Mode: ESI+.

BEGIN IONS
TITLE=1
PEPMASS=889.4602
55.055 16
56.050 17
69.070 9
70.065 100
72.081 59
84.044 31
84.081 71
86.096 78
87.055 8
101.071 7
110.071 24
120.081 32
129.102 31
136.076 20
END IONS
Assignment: By mass alone: 136.076 C8H10NO+, 110.071 C5H8N3+, 101.071 C4H9N2O+, 87.055 C3H7N2O+, 86.096 C5H12N+, 84.081 C5H10N+, 84.044 C4H6NO+, 72.081 C4H10N+, 70.065 C4H8N+, 69.070 C5H9+, 56.050 C3H6N+, 55.055 C4H7+. Possible markers: 136.076 (tyrosine immonium), 110.071 (histidine immonium), 86.096 (leucine or isoleucine immonium). Retention 4.9 min.

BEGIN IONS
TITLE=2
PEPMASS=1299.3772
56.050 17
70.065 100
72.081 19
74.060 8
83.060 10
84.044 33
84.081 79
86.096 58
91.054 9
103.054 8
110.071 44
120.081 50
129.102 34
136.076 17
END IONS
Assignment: By mass alone: 136.076 C8H10NO+, 110.071 C5H8N3+, 103.054 C8H7+, 91.054 C7H7+, 86.096 C5H12N+, 84.081 C5H10N+, 84.044 C4H6NO+, 83.060 C4H7N2+, 74.060 C3H8NO+, 72.081 C4H10N+, 70.065 C4H8N+, 56.050 C3H6N+. Possible markers: 136.076 (tyrosine immonium), 110.071 (histidine immonium), 86.096 (leucine or isoleucine immonium). Retention 4.9 min.

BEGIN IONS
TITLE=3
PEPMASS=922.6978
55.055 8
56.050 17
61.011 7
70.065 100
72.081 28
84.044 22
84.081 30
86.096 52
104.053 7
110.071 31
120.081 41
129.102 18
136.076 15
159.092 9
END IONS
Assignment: By mass alone: 159.092 C10H11N2+, 136.076 C8H10NO+, 110.071 C5H8N3+, 86.096 C5H12N+, 84.081 C5H10N+, 84.044 C4H6NO+, 72.081 C4H10N+, 70.065 C4H8N+, 56.050 C3H6N+, 55.055 C4H7+. Possible markers: 136.076 (tyrosine immonium), 110.071 (histidine immonium), 86.096 (leucine or isoleucine immonium). Retention 5.0 min.

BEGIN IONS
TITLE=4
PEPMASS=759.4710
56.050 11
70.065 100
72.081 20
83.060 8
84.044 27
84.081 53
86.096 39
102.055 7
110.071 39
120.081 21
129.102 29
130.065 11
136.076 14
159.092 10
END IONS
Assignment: By mass alone: 159.092 C10H11N2+, 136.076 C8H10NO+, 130.065 C9H8N+, 110.071 C5H8N3+, 102.055 C4H8NO2+, 86.096 C5H12N+, 84.081 C5H10N+, 84.044 C4H6NO+, 83.060 C4H7N2+, 72.081 C4H10N+, 70.065 C4H8N+, 56.050 C3H6N+. Possible markers: 110.071 (histidine immonium), 84.081 (lysine or pipecolate immonium), 84.044 (glutamate or glutamine fragment). Retention 4.8 min.

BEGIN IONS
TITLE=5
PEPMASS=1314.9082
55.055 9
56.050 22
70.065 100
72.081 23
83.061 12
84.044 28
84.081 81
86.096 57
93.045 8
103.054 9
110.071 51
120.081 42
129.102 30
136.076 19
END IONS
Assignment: By mass alone: 136.076 C8H10NO+, 110.071 C5H8N3+, 103.054 C8H7+, 93.045 C5H5N2+, 86.096 C5H12N+, 84.081 C5H10N+, 84.044 C4H6NO+, 83.061 C4H7N2+, 72.081 C4H10N+, 70.065 C4H8N+, 56.050 C3H6N+, 55.055 C4H7+. Possible markers: 136.076 (tyrosine immonium), 110.071 (histidine immonium), 86.096 (leucine or isoleucine immonium). Retention 4.8 min.

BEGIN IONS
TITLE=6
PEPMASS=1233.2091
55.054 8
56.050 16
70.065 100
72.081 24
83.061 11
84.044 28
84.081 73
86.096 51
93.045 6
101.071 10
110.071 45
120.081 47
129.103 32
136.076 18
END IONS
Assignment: By mass alone: 136.076 C8H10NO+, 110.071 C5H8N3+, 101.071 C4H9N2O+, 93.045 C5H5N2+, 86.096 C5H12N+, 84.081 C5H10N+, 84.044 C4H6NO+, 83.061 C4H7N2+, 72.081 C4H10N+, 70.065 C4H8N+, 56.050 C3H6N+, 55.054 C4H7+. Possible markers: 136.076 (tyrosine immonium), 110.071 (histidine immonium), 86.096 (leucine or isoleucine immonium). Retention 4.9 min.

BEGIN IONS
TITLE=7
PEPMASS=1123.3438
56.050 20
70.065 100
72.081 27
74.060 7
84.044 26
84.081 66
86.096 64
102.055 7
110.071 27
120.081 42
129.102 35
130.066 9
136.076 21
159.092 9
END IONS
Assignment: By mass alone: 159.092 C10H11N2+, 136.076 C8H10NO+, 110.071 C5H8N3+, 102.055 C4H8NO2+, 86.096 C5H12N+, 84.081 C5H10N+, 84.044 C4H6NO+, 74.060 C3H8NO+, 72.081 C4H10N+, 70.065 C4H8N+, 56.050 C3H6N+. Possible markers: 136.076 (tyrosine immonium), 110.071 (histidine immonium), 86.096 (leucine or isoleucine immonium). Retention 5.0 min.

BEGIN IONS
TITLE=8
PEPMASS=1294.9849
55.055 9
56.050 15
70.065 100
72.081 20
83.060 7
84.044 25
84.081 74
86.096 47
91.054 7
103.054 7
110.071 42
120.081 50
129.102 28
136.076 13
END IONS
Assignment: By mass alone: 136.076 C8H10NO+, 110.071 C5H8N3+, 103.054 C8H7+, 91.054 C7H7+, 86.096 C5H12N+, 84.081 C5H10N+, 84.044 C4H6NO+, 83.060 C4H7N2+, 72.081 C4H10N+, 70.065 C4H8N+, 56.050 C3H6N+, 55.055 C4H7+. Possible markers: 110.071 (histidine immonium), 86.096 (leucine or isoleucine immonium), 84.081 (lysine or pipecolate immonium). Retention 4.9 min.

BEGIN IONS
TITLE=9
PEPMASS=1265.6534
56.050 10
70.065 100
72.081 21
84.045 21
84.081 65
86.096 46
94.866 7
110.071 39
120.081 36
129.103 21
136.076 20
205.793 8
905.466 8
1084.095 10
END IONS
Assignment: By mass alone: 136.076 C8H10NO+, 110.071 C5H8N3+, 86.096 C5H12N+, 84.081 C5H10N+, 84.045 C4H6NO+, 72.081 C4H10N+, 70.065 C4H8N+, 56.050 C3H6N+. Possible markers: 136.076 (tyrosine immonium), 110.071 (histidine immonium), 86.096 (leucine or isoleucine immonium). Retention 4.9 min.

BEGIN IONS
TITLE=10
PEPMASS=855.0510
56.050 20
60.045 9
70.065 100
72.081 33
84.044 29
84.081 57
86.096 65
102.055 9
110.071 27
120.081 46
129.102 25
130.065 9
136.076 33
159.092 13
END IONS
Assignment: By mass alone: 159.092 C10H11N2+, 136.076 C8H10NO+, 130.065 C9H8N+, 110.071 C5H8N3+, 102.055 C4H8NO2+, 86.096 C5H12N+, 84.081 C5H10N+, 84.044 C4H6NO+, 72.081 C4H10N+, 70.065 C4H8N+, 60.045 C2H6NO+, 56.050 C3H6N+. Possible markers: 136.076 (tyrosine immonium), 110.071 (histidine immonium), 86.096 (leucine or isoleucine immonium). Retention 4.9 min.

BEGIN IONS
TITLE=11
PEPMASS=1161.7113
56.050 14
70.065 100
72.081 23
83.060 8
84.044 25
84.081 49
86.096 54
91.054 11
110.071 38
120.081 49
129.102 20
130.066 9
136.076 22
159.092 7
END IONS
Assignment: By mass alone: 159.092 C10H11N2+, 136.076 C8H10NO+, 130.066 C9H8N+, 110.071 C5H8N3+, 91.054 C7H7+, 86.096 C5H12N+, 84.081 C5H10N+, 84.044 C4H6NO+, 83.060 C4H7N2+, 72.081 C4H10N+, 70.065 C4H8N+, 56.050 C3H6N+. Possible markers: 136.076 (tyrosine immonium), 110.071 (histidine immonium), 86.096 (leucine or isoleucine immonium). Retention 5.0 min.

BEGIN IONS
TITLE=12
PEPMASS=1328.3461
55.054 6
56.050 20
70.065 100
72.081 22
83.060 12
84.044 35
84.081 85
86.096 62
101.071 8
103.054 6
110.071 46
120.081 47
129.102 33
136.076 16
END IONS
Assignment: By mass alone: 136.076 C8H10NO+, 110.071 C5H8N3+, 103.054 C8H7+, 101.071 C4H9N2O+, 86.096 C5H12N+, 84.081 C5H10N+, 84.044 C4H6NO+, 83.060 C4H7N2+, 72.081 C4H10N+, 70.065 C4H8N+, 56.050 C3H6N+, 55.054 C4H7+. Possible markers: 136.076 (tyrosine immonium), 110.071 (histidine immonium), 86.096 (leucine or isoleucine immonium). Retention 4.9 min.

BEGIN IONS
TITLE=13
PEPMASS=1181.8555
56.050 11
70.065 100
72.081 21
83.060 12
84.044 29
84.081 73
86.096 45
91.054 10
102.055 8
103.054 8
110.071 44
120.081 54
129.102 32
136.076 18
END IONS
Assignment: By mass alone: 136.076 C8H10NO+, 110.071 C5H8N3+, 103.054 C8H7+, 102.055 C4H8NO2+, 91.054 C7H7+, 86.096 C5H12N+, 84.081 C5H10N+, 84.044 C4H6NO+, 83.060 C4H7N2+, 72.081 C4H10N+, 70.065 C4H8N+, 56.050 C3H6N+. Possible markers: 136.076 (tyrosine immonium), 110.071 (histidine immonium), 86.096 (leucine or isoleucine immonium). Retention 4.9 min.

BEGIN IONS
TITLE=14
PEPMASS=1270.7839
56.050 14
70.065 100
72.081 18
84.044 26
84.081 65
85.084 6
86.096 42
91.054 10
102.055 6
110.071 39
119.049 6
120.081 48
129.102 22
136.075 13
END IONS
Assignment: By mass alone: 136.075 C8H10NO+, 110.071 C5H8N3+, 102.055 C4H8NO2+, 91.054 C7H7+, 86.096 C5H12N+, 84.081 C5H10N+, 84.044 C4H6NO+, 72.081 C4H10N+, 70.065 C4H8N+, 56.050 C3H6N+. Possible markers: 110.071 (histidine immonium), 86.096 (leucine or isoleucine immonium), 84.081 (lysine or pipecolate immonium). Retention 4.9 min.

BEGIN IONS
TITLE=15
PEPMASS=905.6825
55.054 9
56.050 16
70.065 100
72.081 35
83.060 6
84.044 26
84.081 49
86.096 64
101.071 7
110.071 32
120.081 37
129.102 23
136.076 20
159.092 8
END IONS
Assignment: By mass alone: 159.092 C10H11N2+, 136.076 C8H10NO+, 110.071 C5H8N3+, 101.071 C4H9N2O+, 86.096 C5H12N+, 84.081 C5H10N+, 84.044 C4H6NO+, 83.060 C4H7N2+, 72.081 C4H10N+, 70.065 C4H8N+, 56.050 C3H6N+, 55.054 C4H7+. Possible markers: 136.076 (tyrosine immonium), 110.071 (histidine immonium), 86.096 (leucine or isoleucine immonium). Retention 4.9 min.

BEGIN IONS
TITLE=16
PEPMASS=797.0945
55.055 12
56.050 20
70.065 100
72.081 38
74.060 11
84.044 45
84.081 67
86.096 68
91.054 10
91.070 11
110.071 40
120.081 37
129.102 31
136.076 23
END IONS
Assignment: By mass alone: 136.076 C8H10NO+, 110.071 C5H8N3+, 91.054 C7H7+, 86.096 C5H12N+, 84.081 C5H10N+, 84.044 C4H6NO+, 74.060 C3H8NO+, 72.081 C4H10N+, 70.065 C4H8N+, 56.050 C3H6N+, 55.055 C4H7+. Possible markers: 136.076 (tyrosine immonium), 110.071 (histidine immonium), 86.096 (leucine or isoleucine immonium). Retention 4.9 min.

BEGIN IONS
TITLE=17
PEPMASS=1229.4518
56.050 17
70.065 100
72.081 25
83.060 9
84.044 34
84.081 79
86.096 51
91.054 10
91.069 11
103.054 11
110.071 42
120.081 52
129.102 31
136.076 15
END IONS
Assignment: By mass alone: 136.076 C8H10NO+, 110.071 C5H8N3+, 103.054 C8H7+, 91.054 C7H7+, 86.096 C5H12N+, 84.081 C5H10N+, 84.044 C4H6NO+, 83.060 C4H7N2+, 72.081 C4H10N+, 70.065 C4H8N+, 56.050 C3H6N+. Possible markers: 136.076 (tyrosine immonium), 110.071 (histidine immonium), 86.096 (leucine or isoleucine immonium). Retention 4.9 min.

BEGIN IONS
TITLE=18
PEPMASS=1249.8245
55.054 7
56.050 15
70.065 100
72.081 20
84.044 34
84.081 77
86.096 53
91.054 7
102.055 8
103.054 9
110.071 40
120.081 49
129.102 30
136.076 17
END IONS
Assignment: By mass alone: 136.076 C8H10NO+, 110.071 C5H8N3+, 103.054 C8H7+, 102.055 C4H8NO2+, 91.054 C7H7+, 86.096 C5H12N+, 84.081 C5H10N+, 84.044 C4H6NO+, 72.081 C4H10N+, 70.065 C4H8N+, 56.050 C3H6N+, 55.054 C4H7+. Possible markers: 136.076 (tyrosine immonium), 110.071 (histidine immonium), 86.096 (leucine or isoleucine immonium). Retention 4.9 min.

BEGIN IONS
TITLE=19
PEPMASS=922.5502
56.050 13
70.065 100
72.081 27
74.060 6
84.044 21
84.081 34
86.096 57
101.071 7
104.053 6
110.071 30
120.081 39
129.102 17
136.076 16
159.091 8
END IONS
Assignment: By mass alone: 159.091 C10H11N2+, 136.076 C8H10NO+, 110.071 C5H8N3+, 101.071 C4H9N2O+, 86.096 C5H12N+, 84.081 C5H10N+, 84.044 C4H6NO+, 74.060 C3H8NO+, 72.081 C4H10N+, 70.065 C4H8N+, 56.050 C3H6N+. Possible markers: 136.076 (tyrosine immonium), 110.071 (histidine immonium), 86.096 (leucine or isoleucine immonium). Retention 4.9 min.

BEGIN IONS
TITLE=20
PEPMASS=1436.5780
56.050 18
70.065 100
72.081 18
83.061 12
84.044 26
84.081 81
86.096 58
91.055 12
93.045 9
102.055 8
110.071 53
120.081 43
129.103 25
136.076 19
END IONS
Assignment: By mass alone: 136.076 C8H10NO+, 110.071 C5H8N3+, 102.055 C4H8NO2+, 93.045 C5H5N2+, 91.055 C7H7+, 86.096 C5H12N+, 84.081 C5H10N+, 84.044 C4H6NO+, 83.061 C4H7N2+, 72.081 C4H10N+, 70.065 C4H8N+, 56.050 C3H6N+. Possible markers: 136.076 (tyrosine immonium), 110.071 (histidine immonium), 86.096 (leucine or isoleucine immonium). Retention 4.9 min.

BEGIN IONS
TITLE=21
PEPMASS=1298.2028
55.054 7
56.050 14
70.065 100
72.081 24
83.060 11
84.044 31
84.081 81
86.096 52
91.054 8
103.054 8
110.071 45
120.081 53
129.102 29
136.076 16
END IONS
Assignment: By mass alone: 136.076 C8H10NO+, 110.071 C5H8N3+, 103.054 C8H7+, 91.054 C7H7+, 86.096 C5H12N+, 84.081 C5H10N+, 84.044 C4H6NO+, 83.060 C4H7N2+, 72.081 C4H10N+, 70.065 C4H8N+, 56.050 C3H6N+, 55.054 C4H7+. Possible markers: 136.076 (tyrosine immonium), 110.071 (histidine immonium), 86.096 (leucine or isoleucine immonium). Retention 4.9 min.

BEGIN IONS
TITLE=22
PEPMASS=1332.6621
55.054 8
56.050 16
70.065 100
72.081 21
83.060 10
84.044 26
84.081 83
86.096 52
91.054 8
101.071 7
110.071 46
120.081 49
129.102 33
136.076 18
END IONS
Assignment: By mass alone: 136.076 C8H10NO+, 110.071 C5H8N3+, 101.071 C4H9N2O+, 91.054 C7H7+, 86.096 C5H12N+, 84.081 C5H10N+, 84.044 C4H6NO+, 83.060 C4H7N2+, 72.081 C4H10N+, 70.065 C4H8N+, 56.050 C3H6N+, 55.054 C4H7+. Possible markers: 136.076 (tyrosine immonium), 110.071 (histidine immonium), 86.096 (leucine or isoleucine immonium). Retention 4.8 min.

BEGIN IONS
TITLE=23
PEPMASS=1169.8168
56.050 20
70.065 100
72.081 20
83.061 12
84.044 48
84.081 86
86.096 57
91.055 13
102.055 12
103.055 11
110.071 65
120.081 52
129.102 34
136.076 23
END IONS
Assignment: By mass alone: 136.076 C8H10NO+, 110.071 C5H8N3+, 103.055 C8H7+, 102.055 C4H8NO2+, 91.055 C7H7+, 86.096 C5H12N+, 84.081 C5H10N+, 84.044 C4H6NO+, 83.061 C4H7N2+, 72.081 C4H10N+, 70.065 C4H8N+, 56.050 C3H6N+. Possible markers: 136.076 (tyrosine immonium), 110.071 (histidine immonium), 86.096 (leucine or isoleucine immonium). Retention 4.8 min.

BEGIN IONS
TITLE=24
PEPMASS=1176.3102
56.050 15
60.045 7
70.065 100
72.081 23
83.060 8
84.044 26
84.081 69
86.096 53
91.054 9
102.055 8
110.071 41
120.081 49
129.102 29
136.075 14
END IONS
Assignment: By mass alone: 136.075 C8H10NO+, 110.071 C5H8N3+, 102.055 C4H8NO2+, 91.054 C7H7+, 86.096 C5H12N+, 84.081 C5H10N+, 84.044 C4H6NO+, 83.060 C4H7N2+, 72.081 C4H10N+, 70.065 C4H8N+, 60.045 C2H6NO+, 56.050 C3H6N+. Possible markers: 110.071 (histidine immonium), 86.096 (leucine or isoleucine immonium), 84.081 (lysine or pipecolate immonium). Retention 4.9 min.

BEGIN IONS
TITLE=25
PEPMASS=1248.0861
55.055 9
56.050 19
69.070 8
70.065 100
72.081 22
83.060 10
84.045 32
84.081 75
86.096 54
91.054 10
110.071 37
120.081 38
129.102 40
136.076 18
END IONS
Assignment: By mass alone: 136.076 C8H10NO+, 110.071 C5H8N3+, 91.054 C7H7+, 86.096 C5H12N+, 84.081 C5H10N+, 84.045 C4H6NO+, 83.060 C4H7N2+, 72.081 C4H10N+, 70.065 C4H8N+, 69.070 C5H9+, 56.050 C3H6N+, 55.055 C4H7+. Possible markers: 136.076 (tyrosine immonium), 110.071 (histidine immonium), 86.096 (leucine or isoleucine immonium). Retention 4.9 min.

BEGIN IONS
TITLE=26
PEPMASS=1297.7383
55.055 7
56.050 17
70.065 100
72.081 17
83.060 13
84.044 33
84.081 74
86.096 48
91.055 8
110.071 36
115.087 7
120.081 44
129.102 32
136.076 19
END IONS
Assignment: By mass alone: 136.076 C8H10NO+, 115.087 C5H11N2O+, 110.071 C5H8N3+, 91.055 C7H7+, 86.096 C5H12N+, 84.081 C5H10N+, 84.044 C4H6NO+, 83.060 C4H7N2+, 72.081 C4H10N+, 70.065 C4H8N+, 56.050 C3H6N+, 55.055 C4H7+. Possible markers: 136.076 (tyrosine immonium), 110.071 (histidine immonium), 86.096 (leucine or isoleucine immonium). Retention 4.9 min.

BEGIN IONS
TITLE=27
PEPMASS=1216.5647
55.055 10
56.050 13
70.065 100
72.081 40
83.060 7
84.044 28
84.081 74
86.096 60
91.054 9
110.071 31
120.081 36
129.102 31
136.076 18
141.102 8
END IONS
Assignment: By mass alone: 141.102 C7H13N2O+, 136.076 C8H10NO+, 110.071 C5H8N3+, 91.054 C7H7+, 86.096 C5H12N+, 84.081 C5H10N+, 84.044 C4H6NO+, 83.060 C4H7N2+, 72.081 C4H10N+, 70.065 C4H8N+, 56.050 C3H6N+, 55.055 C4H7+. Possible markers: 136.076 (tyrosine immonium), 110.071 (histidine immonium), 86.096 (leucine or isoleucine immonium). Retention 4.9 min.

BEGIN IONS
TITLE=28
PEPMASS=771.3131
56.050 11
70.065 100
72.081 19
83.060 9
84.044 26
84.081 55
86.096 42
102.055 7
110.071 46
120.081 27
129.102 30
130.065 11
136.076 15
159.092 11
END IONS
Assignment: By mass alone: 159.092 C10H11N2+, 136.076 C8H10NO+, 130.065 C9H8N+, 110.071 C5H8N3+, 102.055 C4H8NO2+, 86.096 C5H12N+, 84.081 C5H10N+, 84.044 C4H6NO+, 83.060 C4H7N2+, 72.081 C4H10N+, 70.065 C4H8N+, 56.050 C3H6N+. Possible markers: 136.076 (tyrosine immonium), 110.071 (histidine immonium), 86.096 (leucine or isoleucine immonium). Retention 4.8 min.

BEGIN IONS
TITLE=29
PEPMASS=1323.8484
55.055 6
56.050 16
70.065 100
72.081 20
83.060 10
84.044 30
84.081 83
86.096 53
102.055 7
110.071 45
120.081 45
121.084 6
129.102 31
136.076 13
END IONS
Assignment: By mass alone: 136.076 C8H10NO+, 110.071 C5H8N3+, 102.055 C4H8NO2+, 86.096 C5H12N+, 84.081 C5H10N+, 84.044 C4H6NO+, 83.060 C4H7N2+, 72.081 C4H10N+, 70.065 C4H8N+, 56.050 C3H6N+, 55.055 C4H7+. Possible markers: 110.071 (histidine immonium), 86.096 (leucine or isoleucine immonium), 84.081 (lysine or pipecolate immonium). Retention 4.9 min.

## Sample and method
Species: Mus musculus
Mass spectrometer: Q Exactive
Sample: material: liver; extract: 70% methanol
Dataset: BAAT knockout mouse metabolome
